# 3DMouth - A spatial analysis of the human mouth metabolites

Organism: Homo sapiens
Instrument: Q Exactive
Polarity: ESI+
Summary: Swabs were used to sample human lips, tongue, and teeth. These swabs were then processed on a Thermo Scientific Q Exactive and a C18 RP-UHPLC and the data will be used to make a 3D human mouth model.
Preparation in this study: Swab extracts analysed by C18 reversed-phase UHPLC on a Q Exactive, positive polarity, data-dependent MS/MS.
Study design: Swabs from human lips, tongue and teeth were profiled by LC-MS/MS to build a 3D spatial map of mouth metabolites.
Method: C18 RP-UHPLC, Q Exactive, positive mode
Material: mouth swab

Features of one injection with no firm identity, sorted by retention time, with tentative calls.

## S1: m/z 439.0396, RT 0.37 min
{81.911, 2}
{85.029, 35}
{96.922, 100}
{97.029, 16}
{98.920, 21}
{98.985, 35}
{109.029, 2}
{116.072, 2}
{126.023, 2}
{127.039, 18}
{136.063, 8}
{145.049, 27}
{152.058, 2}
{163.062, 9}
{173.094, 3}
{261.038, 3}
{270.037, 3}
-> Reads as inorganic or metal-containing ion. A better scan would help confirm this. Estimated probability 0.58.

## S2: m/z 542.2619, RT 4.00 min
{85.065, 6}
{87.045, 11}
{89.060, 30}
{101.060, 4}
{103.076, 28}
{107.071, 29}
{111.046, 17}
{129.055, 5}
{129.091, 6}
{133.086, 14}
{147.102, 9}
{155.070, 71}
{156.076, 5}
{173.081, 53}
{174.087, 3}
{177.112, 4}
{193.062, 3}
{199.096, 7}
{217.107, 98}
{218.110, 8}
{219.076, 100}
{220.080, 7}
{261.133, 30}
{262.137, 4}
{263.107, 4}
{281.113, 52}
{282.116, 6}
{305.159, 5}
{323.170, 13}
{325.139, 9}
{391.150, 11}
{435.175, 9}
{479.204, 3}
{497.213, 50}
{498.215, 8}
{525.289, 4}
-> Small ions: 107.071 C4H11O3+, 103.076 C5H11O2+, 89.060 C4H9O2+, 87.045 C4H7O2+, 85.065 C5H9O+.

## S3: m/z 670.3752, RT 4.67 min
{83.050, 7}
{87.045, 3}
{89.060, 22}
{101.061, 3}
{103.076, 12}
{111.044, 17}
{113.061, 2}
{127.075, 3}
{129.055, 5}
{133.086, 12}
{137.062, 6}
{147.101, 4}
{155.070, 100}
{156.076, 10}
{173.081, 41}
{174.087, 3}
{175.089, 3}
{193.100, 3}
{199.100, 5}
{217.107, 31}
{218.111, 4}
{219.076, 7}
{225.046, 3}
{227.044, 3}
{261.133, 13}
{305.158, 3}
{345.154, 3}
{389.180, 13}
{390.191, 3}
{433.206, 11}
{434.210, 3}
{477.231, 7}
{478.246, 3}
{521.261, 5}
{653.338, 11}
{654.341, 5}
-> Small ions: 103.076 C5H11O2+, 89.060 C4H9O2+, 83.050 C5H7O+.

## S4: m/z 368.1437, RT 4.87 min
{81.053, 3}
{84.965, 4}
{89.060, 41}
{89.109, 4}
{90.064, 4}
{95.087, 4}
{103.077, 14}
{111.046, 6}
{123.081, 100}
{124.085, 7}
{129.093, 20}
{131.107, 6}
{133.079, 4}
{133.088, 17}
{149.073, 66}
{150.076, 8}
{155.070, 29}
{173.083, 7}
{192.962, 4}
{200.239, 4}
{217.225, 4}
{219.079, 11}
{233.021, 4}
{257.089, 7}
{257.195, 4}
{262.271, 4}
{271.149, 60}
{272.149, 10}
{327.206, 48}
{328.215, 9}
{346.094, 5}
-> Small ions: 131.107 C7H15O2+, 89.060 C4H9O2+.

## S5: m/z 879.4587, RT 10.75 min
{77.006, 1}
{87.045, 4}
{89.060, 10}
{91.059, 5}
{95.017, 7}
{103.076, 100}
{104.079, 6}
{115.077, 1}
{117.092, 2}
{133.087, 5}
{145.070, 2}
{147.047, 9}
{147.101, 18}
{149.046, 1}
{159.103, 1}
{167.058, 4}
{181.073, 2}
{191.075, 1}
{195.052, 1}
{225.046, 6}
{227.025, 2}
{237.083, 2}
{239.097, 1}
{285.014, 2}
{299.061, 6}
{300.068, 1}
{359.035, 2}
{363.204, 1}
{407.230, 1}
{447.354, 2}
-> Small ions: 103.076 C5H11O2+, 89.060 C4H9O2+.
